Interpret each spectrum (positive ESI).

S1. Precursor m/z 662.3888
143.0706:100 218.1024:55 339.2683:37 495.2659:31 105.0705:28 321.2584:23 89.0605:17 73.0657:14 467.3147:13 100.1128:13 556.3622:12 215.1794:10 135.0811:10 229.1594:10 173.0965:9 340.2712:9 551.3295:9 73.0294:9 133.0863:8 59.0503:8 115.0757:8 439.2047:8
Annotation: Fragments with one fitting formula: 135.0811 C9H11O+, 105.0705 C8H9+, 100.1128 C6H14N+, 89.0605 C4H9O2+, 73.0657 C4H9O+. No confident formula. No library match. Observed at 893 s.

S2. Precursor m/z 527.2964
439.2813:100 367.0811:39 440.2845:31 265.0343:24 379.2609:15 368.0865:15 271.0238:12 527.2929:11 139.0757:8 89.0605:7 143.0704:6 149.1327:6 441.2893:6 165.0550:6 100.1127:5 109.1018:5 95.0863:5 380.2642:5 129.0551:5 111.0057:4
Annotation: Composition C29H44NaO7+; not identified further. This ion alone may not settle the call. Observed at 894 s.

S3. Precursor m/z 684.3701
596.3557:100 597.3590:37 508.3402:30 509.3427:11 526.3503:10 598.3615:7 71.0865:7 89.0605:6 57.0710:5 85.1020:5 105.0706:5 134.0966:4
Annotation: Losses from the precursor: C6H8O6 to 508.3402. Fragments with one fitting formula: 89.0605 C4H9O2+. No confident formula. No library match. Observed at 894 s.

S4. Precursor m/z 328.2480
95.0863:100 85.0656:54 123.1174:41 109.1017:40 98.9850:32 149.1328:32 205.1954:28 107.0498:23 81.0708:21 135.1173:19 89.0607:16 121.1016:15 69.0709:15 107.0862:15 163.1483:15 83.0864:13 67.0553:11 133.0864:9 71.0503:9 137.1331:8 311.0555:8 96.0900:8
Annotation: Likely formula C18H30O4 ([M+NH4]+, ion C18H34NO4+). Observed at 896 s.

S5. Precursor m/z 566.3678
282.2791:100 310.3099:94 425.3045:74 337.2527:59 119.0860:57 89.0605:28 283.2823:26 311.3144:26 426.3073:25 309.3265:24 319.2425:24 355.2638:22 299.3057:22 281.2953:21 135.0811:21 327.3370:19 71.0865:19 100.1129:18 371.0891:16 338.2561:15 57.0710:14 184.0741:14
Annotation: Fragments with one fitting formula: 135.0811 C9H11O+, 119.0860 C9H11+, 100.1129 C6H14N+, 89.0605 C4H9O2+, 71.0865 C5H11+. No confident formula. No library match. Observed at 897 s.

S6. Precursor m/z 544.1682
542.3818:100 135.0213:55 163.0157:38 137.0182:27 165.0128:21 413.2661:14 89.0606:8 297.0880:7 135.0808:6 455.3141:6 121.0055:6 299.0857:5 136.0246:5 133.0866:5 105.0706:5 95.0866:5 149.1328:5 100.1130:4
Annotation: Fragments with one fitting formula: 135.0808 C9H11O+, 133.0866 C6H13O3+, 89.0606 C4H9O2+. No confident formula. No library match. Observed at 898 s.

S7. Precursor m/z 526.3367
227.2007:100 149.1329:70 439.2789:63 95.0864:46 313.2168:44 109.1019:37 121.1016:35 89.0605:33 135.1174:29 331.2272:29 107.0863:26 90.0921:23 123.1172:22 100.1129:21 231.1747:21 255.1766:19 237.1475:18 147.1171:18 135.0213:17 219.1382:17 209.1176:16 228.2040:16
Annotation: Tentative composition C28H48NO8+. Observed at 899 s.

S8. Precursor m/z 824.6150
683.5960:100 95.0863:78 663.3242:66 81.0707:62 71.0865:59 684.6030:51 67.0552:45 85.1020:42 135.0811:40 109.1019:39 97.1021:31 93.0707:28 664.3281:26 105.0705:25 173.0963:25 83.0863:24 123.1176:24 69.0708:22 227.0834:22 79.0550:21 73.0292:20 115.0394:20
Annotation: Composition C47H87NO8P+; not identified further. Class: Glycerophospholipids. Observed at 899 s.

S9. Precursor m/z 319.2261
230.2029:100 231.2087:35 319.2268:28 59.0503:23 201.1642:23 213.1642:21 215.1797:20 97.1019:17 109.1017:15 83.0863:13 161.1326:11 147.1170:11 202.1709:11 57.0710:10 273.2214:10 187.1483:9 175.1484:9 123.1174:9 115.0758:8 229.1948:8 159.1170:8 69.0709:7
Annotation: Losses from the precursor: CH2O2 to 273.2214. Likely formula C20H30O3 ([M+H]+, ion C20H31O3+). Observed at 899 s.

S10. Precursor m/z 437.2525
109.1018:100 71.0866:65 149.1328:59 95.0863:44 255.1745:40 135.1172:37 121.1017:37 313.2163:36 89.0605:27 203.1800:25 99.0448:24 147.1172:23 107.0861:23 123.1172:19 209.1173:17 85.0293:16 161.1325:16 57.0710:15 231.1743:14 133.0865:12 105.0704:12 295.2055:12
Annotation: Tentative composition C24H37O7+. Observed at 900 s.

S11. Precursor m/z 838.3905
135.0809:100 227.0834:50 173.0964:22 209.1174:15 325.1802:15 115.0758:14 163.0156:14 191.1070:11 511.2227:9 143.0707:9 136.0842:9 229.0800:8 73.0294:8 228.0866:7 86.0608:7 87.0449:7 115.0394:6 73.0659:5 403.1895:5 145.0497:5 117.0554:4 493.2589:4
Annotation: Fragments with one fitting formula: 135.0809 C9H11O+, 115.0758 C6H11O2+, 115.0394 C5H7O3+, 87.0449 C4H7O2+, 86.0608 C4H8NO+. No confident formula. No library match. Observed at 901 s.

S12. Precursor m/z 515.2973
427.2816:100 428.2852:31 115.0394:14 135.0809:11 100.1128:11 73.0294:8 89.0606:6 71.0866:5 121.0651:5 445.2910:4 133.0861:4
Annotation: Tentative composition C28H44NaO7+. Observed at 902 s.

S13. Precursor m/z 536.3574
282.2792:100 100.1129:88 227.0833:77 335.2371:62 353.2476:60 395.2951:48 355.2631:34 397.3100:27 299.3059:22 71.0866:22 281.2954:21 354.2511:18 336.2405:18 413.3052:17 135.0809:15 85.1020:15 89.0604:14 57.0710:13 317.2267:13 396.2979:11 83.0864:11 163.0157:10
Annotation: Fragments with one fitting formula: 135.0809 C9H11O+, 100.1129 C6H14N+, 89.0604 C4H9O2+, 85.1020 C6H13+, 83.0864 C6H11+. No confident formula. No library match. Observed at 907 s.

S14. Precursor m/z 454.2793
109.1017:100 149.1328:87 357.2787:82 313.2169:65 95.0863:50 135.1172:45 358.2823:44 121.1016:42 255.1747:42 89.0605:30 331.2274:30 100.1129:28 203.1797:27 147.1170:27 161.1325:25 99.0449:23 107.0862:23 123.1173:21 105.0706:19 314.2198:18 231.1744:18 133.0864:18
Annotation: Tentative composition C24H40NO7+. Observed at 908 s.

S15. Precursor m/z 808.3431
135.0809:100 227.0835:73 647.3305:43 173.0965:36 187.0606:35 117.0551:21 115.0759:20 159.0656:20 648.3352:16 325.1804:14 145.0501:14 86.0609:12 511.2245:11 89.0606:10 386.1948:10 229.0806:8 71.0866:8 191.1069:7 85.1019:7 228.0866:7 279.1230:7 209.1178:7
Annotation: Fragments with one fitting formula: 145.0501 C6H9O4+, 135.0809 C9H11O+, 117.0551 C5H9O3+, 115.0759 C6H11O2+, 86.0609 C4H8NO+. No confident formula. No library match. Observed at 909 s.

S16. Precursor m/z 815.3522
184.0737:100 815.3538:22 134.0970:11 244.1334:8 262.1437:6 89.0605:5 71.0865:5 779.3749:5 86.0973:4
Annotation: Fragments with one fitting formula: 134.0970 C9H12N+, 89.0605 C4H9O2+. No confident formula. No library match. Observed at 912 s.

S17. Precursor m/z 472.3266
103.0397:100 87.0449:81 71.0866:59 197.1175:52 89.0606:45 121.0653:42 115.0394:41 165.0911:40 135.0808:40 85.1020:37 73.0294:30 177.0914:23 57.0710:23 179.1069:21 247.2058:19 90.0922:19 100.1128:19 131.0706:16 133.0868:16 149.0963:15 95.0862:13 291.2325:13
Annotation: [M+NH4]+ of C25H42O7; a weak lead is CCCCCCCCCc1ccc(OCCOCCOCCOCCOCC(=O)O)cc1 or something close to it. Observed at 915 s.
Chance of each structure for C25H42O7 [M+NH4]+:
CCCCCCCCCc1ccc(OCCOCCOCCOCCOCC(=O)O)cc1 0.21
CCC(C)CCC(CC)c1ccc(OCCOCCOCCOCCOCC(=O)O)cc1 0.09
CCCCCCC(C)(C)c1ccc(OCCOCCOCCOCCOCC(=O)O)cc1 (in silico) 0.05
not listed 0.65

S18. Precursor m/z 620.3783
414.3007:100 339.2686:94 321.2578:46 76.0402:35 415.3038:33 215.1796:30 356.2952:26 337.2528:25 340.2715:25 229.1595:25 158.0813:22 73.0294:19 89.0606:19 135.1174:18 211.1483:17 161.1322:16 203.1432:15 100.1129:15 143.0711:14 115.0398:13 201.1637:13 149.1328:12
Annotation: Tentative composition C34H54NO9+. Observed at 921 s.

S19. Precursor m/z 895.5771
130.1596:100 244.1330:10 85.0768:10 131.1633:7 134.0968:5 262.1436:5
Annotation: Fragments with one fitting formula: 134.0968 C9H12N+, 130.1596 C8H20N+, 85.0768 C4H9N2+. No confident formula. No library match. Observed at 922 s.

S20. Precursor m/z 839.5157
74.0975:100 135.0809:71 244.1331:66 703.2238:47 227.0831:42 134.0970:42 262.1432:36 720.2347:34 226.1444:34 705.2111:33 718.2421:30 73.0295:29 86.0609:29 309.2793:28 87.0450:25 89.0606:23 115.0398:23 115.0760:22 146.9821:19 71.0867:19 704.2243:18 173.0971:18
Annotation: Fragments with one fitting formula: 135.0809 C9H11O+, 134.0970 C9H12N+, 89.0606 C4H9O2+, 87.0450 C4H7O2+, 86.0609 C4H8NO+. No confident formula. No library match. Observed at 923 s.

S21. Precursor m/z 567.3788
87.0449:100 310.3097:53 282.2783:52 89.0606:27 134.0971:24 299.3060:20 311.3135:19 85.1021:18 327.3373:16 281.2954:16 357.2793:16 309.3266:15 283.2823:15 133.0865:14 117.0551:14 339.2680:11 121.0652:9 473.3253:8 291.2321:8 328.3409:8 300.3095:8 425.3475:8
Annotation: Tentative composition C34H51N2O5+. Observed at 930 s.

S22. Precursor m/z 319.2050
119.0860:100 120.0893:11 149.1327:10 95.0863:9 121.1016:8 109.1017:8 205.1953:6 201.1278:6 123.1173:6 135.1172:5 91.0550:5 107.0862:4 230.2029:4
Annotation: Tentative composition C23H27O+. Observed at 934 s.

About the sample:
Species: Fusarium fujikuroi
Acquired on: Q Exactive
Medium: high-nitrogen ICI medium (60 mM NH4NO3)
Treatment: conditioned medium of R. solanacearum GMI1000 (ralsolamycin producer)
Material: culture extract
Data set: Fusarium
